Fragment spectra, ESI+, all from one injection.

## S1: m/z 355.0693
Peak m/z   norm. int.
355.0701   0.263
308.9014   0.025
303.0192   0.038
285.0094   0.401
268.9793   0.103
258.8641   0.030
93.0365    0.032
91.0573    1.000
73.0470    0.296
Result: Likely siloxane background ion. RT = 6.8 min

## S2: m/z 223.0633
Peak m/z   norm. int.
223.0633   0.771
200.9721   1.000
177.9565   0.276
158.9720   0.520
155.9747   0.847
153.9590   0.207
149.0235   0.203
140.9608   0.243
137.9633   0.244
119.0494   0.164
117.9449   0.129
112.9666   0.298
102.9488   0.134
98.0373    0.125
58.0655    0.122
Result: Likely inorganic or metal-containing ion. RT = 6.8 min

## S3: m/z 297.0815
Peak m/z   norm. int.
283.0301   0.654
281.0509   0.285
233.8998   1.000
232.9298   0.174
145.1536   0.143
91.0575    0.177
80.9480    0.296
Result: Likely metal adduct ion. A better scan would help confirm this. RT = 6.8 min

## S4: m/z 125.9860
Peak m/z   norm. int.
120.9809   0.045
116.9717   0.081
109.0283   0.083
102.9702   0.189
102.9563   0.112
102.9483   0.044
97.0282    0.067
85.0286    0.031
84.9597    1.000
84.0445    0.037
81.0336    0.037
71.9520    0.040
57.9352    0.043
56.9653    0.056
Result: Likely calcium adduct ion: CaC3H4NO2+. RT = 6.8 min

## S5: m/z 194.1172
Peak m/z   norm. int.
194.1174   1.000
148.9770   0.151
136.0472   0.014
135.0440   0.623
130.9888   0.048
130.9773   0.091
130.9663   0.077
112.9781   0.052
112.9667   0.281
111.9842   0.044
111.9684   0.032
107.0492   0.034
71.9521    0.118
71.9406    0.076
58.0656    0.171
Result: C11H16NO2+; most likely C11H16NO2 as [M]+. No structure assigned. RT = 6.8 min

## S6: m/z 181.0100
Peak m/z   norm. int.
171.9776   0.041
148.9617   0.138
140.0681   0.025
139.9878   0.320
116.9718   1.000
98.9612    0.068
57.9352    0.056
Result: Likely inorganic or metal-containing ion. RT = 6.9 min

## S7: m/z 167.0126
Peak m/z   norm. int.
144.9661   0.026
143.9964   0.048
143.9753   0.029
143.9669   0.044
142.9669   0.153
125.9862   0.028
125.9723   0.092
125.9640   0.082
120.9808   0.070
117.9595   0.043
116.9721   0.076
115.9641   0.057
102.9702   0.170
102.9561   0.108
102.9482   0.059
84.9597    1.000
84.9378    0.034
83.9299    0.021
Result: Likely inorganic or metal-containing ion. RT = 6.9 min

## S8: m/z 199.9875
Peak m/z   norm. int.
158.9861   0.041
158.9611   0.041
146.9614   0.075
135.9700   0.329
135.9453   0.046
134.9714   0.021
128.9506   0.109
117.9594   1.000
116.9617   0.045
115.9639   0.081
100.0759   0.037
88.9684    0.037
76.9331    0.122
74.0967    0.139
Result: Likely inorganic or metal-containing ion. RT = 6.9 min

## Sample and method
Instrument: Q Exactive
Preparation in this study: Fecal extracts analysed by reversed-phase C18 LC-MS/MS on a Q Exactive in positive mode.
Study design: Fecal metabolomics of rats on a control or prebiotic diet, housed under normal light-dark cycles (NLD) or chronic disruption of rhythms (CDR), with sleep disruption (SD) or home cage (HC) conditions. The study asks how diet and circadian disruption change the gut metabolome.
Run type: medium control
Study: ONR Primary - Rat - fecal
